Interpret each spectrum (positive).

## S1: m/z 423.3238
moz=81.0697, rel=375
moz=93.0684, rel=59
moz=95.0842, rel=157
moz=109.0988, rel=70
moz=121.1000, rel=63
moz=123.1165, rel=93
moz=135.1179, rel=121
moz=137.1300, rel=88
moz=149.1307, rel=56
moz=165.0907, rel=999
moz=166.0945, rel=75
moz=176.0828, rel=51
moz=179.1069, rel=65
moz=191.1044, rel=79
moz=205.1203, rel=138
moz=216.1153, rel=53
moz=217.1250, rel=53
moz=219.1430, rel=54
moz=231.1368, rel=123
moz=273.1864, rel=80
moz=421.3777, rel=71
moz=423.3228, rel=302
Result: Ion formula probably C29H43O2+. A better scan would help confirm this. Eluted at 12.2 min.
Chance of each structure for C29H42O2 [M+H]+: CC(C)=CCCC(C)=CC=CC(C)=CCCC1(C)CCc2c(C)c(O)c(C)c(C)c2O1, p=12%; not listed, p=88%
Peaks: 81.0697: C6H9+; 95.0842: C7H11+; 121.1000: C9H13+; 123.1165: C9H15+; 165.0907: C10H13O2+; 231.1368: C15H19O2+; 423.3228: C29H43O2+ precursor

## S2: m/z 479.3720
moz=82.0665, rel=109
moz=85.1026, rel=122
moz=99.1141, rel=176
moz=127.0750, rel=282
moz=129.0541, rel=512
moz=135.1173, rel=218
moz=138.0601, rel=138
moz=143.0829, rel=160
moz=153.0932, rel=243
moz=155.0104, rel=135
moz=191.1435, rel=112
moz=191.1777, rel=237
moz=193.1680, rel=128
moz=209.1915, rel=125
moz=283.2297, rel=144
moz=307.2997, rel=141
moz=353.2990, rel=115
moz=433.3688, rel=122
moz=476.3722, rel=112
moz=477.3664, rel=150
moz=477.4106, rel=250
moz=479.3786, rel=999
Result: Fragments with one fitting formula: 129.0541 C6H9O3+, 127.0750 C7H11O2+. Eluted at 12.0 min.

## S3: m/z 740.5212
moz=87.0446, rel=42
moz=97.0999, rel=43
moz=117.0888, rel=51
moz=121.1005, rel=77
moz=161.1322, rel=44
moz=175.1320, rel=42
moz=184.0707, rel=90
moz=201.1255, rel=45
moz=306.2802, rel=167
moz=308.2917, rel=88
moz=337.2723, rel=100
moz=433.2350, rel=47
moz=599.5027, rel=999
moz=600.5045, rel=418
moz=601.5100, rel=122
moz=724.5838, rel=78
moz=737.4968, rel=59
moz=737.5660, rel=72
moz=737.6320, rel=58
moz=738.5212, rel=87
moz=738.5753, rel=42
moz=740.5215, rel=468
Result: Composition C41H75NO8P+; not identified further. A better scan would help confirm this. Eluted at 12.6 min.
Peaks: 87.0446: C4H7O2+; 97.0999: C7H13+; 121.1005: C9H13+; 161.1322: C12H17+; 175.1320: C9H19O3+; 201.1255: C14H17O+; 337.2723: C21H37O3+; 599.5027: C39H67O4+; 740.5215: C41H75NO8P+ precursor

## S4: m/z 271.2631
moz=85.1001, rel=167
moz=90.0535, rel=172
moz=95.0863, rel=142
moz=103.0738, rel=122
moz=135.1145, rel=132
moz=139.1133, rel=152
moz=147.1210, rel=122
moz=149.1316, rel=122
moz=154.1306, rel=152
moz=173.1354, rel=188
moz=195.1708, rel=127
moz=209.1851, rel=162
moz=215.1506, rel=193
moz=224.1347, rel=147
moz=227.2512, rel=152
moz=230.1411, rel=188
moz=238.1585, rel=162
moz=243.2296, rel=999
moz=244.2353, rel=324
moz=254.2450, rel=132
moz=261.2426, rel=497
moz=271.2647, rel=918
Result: Ion formula probably C17H35O2+. Eluted at 11.7 min.

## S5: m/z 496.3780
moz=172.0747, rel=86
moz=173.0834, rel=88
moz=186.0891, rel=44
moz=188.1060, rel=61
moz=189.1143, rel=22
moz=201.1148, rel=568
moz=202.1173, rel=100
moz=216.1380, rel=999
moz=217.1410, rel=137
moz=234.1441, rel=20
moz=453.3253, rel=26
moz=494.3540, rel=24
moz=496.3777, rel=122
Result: Ion formula probably C32H50NO3+. Eluted at 12.4 min.
Peaks: 172.0747: C11H10NO+; 188.1060: C12H14NO+; 201.1148: C13H15NO+•; 216.1380: C14H18NO+; 496.3777: C32H50NO3+ precursor

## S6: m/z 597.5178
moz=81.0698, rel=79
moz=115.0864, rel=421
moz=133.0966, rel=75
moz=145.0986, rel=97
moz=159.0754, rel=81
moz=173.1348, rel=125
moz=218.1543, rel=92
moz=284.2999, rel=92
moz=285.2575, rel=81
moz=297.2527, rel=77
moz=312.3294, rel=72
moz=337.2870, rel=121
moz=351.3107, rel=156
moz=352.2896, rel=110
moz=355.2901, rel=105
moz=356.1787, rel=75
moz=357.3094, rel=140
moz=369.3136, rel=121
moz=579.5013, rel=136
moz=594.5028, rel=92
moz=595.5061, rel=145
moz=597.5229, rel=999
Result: Fragments with one fitting formula: 159.0754 C6H11N2O3+, 133.0966 C5H13N2O2+, 115.0864 C5H11N2O+, 81.0698 C6H9+. Eluted at 12.4 min.

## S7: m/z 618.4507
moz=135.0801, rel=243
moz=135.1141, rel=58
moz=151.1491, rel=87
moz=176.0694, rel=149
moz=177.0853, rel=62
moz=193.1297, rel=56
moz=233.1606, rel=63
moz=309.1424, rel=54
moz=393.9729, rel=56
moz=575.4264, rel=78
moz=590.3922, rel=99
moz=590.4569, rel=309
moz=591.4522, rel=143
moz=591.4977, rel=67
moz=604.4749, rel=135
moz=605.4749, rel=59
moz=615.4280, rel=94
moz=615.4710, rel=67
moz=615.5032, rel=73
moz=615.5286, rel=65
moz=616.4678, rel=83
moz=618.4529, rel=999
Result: Fragments with one fitting formula: 135.0801 C9H11O+. Eluted at 12.0 min.

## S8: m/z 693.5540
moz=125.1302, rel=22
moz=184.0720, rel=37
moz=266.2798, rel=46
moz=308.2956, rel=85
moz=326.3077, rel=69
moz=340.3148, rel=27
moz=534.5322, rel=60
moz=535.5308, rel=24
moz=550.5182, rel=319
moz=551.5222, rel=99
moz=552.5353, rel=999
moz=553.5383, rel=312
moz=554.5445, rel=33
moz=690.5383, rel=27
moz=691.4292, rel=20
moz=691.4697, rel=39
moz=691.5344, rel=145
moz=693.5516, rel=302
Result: A weak lead: PE-Cer 35:0;O3, C37H77N2O7P, [M+H]+. Eluted at 11.8 min.
Peaks: 550.5182: C35H68NO3+; 693.5516: C37H78N2O7P+ precursor

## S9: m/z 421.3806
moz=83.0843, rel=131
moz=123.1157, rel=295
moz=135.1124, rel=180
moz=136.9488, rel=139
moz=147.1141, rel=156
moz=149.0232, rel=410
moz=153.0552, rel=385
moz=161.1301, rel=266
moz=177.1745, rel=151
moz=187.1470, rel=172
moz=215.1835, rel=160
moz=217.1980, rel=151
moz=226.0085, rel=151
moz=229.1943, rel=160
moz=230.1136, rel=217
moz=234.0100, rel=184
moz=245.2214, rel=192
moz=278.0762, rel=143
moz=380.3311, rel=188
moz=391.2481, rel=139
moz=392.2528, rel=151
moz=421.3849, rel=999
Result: Fragments with one fitting formula: 135.1124 C5H15N2O2+, 123.1157 C9H15+. Eluted at 12.3 min.

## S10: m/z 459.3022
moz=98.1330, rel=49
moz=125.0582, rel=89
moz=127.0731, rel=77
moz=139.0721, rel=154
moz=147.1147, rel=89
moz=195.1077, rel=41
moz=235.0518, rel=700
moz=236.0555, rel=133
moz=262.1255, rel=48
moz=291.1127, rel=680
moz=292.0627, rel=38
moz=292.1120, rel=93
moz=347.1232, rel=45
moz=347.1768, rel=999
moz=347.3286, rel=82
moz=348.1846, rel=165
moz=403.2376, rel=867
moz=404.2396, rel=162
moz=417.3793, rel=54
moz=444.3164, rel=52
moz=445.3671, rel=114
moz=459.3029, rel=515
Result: Ion C28H44O3P+, likely [M+H]+ of C28H43O3P; structure open. Eluted at 11.9 min.
Chance of each structure for C28H43O3P [M+H]+: bis(2,4-ditert-butylphenyl) hydrogen phosphite, CC(C)(C)c1ccc(OP(O)Oc2ccc(C(C)(C)C)cc2C(C)(C)C)c(C(C)(C)C)c1, p=49%; bis(3,5-ditert-butylphenyl) hydrogen phosphite, CC(C)(C)c1cc(OP(O)Oc2cc(C(C)(C)C)cc(C(C)(C)C)c2)cc(C(C)(C)C)c1, p=3%; bis(3,4-ditert-butylphenyl) hydrogen phosphite, CC(C)(C)c1ccc(OP(O)Oc2ccc(C(C)(C)C)c(C(C)(C)C)c2)cc1C(C)(C)C, p=3%; not listed, p=45%
Peaks: 235.0518: C12H12O3P+; 291.1127: C16H20O3P+; 347.1768: C20H28O3P+; 348.1846: C20H29O3P+•; 403.2376: C24H36O3P+ (C4H8 lost); 459.3029: C28H44O3P+ precursor

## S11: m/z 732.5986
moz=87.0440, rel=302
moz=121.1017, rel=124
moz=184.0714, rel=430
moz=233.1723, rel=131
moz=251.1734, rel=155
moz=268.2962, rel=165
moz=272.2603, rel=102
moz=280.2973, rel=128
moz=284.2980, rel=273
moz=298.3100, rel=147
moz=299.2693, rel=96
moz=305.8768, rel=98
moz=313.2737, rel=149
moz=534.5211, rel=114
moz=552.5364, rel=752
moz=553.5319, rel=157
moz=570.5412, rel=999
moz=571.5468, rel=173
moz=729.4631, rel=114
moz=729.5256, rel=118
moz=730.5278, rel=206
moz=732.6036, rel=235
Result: Mass differences fit C6H12O6 to 552.5364. Fragments with one fitting formula: 87.0440 C4H7O2+. Eluted at 12.5 min.

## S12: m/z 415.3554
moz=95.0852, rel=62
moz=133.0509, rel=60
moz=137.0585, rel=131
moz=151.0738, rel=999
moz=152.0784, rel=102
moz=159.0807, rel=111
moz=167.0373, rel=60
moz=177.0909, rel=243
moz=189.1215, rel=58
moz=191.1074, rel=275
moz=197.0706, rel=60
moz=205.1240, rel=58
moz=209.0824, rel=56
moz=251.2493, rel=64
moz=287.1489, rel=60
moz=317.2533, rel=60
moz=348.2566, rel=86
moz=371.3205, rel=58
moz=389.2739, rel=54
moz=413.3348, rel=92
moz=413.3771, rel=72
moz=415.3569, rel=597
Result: Composition C28H47O2+; not identified further. A better scan would help confirm this. Eluted at 12.4 min.
Chance of each structure for C28H46O2 [M+H]+: CC(C)=CCCC(C)CCCC(C)CCCC1(C)CCc2cc(O)c(C)c(C)c2O1, p=12%; CC(C)=CCCC(C)CCCC(C)CCCC1(C)CCc2c(C)c(O)cc(C)c2O1, p=6%; not listed, p=82%
Peaks: 95.0852: C7H11+; 137.0585: C8H9O2+; 151.0738: C9H11O2+; 177.0909: C11H13O2+; 415.3569: C28H47O2+ precursor

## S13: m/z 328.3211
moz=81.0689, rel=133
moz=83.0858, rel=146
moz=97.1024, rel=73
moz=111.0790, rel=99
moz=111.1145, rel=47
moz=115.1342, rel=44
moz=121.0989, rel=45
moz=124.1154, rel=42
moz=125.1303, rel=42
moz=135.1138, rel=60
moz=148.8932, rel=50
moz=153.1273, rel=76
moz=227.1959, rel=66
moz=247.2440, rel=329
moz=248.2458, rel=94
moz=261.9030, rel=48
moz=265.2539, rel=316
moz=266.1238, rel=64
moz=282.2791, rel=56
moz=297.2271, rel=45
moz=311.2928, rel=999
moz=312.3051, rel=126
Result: A weak lead: FA 18:1 ethyl ester, C20H38O2, [M+NH4]+. Eluted at 12.3 min.
Peaks: 81.0689: C6H9+; 83.0858: C6H11+; 111.0790: C7H11O+; 153.1273: C10H17O+; 311.2928: C20H39O2+ (NH3 lost)

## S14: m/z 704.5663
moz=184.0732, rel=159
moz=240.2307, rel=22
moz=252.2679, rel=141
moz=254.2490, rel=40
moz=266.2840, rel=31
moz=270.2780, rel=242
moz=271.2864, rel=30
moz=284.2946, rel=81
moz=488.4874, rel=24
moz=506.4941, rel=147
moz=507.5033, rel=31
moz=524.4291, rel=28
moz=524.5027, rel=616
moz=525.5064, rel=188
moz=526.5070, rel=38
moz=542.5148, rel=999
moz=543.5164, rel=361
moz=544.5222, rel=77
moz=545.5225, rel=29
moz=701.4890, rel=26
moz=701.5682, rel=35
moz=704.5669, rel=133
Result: Mass differences fit C6H10O5 to 542.5148, C6H12O6 to 524.5027. Eluted at 11.7 min.

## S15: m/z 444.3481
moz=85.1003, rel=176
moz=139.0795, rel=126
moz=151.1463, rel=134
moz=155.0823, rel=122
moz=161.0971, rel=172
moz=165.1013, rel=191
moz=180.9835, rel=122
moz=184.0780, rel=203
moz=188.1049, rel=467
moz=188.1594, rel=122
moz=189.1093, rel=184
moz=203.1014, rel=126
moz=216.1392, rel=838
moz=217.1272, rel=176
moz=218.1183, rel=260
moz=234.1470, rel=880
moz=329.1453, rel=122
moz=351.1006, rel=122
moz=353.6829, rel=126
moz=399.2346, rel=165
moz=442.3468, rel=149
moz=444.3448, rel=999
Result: Fragments with one fitting formula: 165.1013 C9H13N2O+, 85.1003 C6H13+. Eluted at 12.4 min.

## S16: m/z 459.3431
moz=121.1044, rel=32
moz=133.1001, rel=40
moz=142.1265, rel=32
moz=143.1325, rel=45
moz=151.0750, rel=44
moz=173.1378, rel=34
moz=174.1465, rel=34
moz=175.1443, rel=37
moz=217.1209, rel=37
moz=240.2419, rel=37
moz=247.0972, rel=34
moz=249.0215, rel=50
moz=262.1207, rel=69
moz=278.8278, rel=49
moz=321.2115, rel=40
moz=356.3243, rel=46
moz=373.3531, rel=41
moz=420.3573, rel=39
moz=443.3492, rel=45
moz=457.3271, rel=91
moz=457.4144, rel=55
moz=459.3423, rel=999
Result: Fragments with one fitting formula: 151.0750 C9H11O2+, 133.1001 C10H13+. Eluted at 12.1 min.

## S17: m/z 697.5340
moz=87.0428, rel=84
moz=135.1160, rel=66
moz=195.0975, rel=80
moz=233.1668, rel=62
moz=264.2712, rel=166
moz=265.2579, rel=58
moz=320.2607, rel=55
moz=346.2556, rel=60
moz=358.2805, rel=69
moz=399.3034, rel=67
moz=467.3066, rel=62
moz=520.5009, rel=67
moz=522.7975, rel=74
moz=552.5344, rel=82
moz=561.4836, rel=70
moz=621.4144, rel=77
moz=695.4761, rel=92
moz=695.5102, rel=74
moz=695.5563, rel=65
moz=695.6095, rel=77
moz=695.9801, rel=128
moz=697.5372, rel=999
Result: Ion formula probably C42H74NaO6+. This ion alone may not settle the call. Eluted at 12.5 min.

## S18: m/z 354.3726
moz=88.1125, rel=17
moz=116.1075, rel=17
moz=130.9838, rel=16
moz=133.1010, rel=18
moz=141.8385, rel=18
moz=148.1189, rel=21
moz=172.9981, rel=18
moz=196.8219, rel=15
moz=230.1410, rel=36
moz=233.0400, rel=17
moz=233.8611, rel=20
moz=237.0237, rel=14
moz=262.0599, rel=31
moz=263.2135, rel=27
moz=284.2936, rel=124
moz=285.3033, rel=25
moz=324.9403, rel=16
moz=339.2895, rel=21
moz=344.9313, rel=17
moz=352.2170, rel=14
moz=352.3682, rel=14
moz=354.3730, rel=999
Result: Ion C23H48NO+, likely [M+H]+ of C23H47NO; structure open. Eluted at 12.1 min.

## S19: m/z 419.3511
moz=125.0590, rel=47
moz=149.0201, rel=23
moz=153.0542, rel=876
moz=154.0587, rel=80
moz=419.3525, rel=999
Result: Ion formula probably C27H47O3+. The call may need more than this one scan. Eluted at 12.5 min.
Chance of each structure for C27H46O3 [M+H]+: octadecyl 3-(4-hydroxyphenyl)propanoate, CCCCCCCCCCCCCCCCCCOC(=O)CCc1ccc(O)cc1, p=18%; not listed, p=82%
Peaks: 125.0590: C7H9O2+; 153.0542: C8H9O3+; 419.3525: C27H47O3+ precursor

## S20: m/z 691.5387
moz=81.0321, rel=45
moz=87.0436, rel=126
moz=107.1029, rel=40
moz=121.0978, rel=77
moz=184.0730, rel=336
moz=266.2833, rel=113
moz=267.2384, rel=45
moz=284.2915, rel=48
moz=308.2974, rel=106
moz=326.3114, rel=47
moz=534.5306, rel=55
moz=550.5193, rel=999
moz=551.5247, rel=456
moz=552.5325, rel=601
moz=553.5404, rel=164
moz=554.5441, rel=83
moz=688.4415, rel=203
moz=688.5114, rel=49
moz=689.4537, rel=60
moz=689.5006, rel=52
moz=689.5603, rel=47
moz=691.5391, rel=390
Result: Ion formula probably C37H76N2O7P+. Eluted at 12.1 min.
Peaks: 87.0436: C4H7O2+; 184.0730: C5H15NO4P+; 266.2833: C18H36N+; 552.5325: C35H70NO3+; 691.5391: C37H76N2O7P+ precursor

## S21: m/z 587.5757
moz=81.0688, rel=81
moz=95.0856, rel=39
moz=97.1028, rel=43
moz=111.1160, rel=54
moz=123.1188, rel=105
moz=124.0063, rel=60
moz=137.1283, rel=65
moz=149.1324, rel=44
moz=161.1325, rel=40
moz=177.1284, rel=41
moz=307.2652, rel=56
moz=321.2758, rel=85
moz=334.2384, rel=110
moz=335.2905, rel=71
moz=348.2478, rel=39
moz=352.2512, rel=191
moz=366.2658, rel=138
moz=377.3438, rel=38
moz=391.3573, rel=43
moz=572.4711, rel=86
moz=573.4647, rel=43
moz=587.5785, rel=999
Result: Fragments with one fitting formula: 149.1324 C11H17+, 111.1160 C8H15+, 95.0856 C7H11+. Eluted at 11.7 min.

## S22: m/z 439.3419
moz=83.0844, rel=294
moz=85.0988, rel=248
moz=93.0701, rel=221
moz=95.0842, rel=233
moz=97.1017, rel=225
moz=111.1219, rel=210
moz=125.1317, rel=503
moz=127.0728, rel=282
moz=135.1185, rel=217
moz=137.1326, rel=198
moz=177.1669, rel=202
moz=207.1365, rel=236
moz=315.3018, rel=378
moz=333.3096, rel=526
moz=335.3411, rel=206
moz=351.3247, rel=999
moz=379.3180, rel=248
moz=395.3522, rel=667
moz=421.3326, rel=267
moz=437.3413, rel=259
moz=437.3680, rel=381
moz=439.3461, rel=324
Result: Mass differences fit CO2 to 395.3522. Fragments with one fitting formula: 125.1317 C9H17+, 93.0701 C7H9+. Eluted at 11.7 min.

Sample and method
Organism: Mus musculus
MS platform: maXis
Health: autism spectrum disorder model
Project: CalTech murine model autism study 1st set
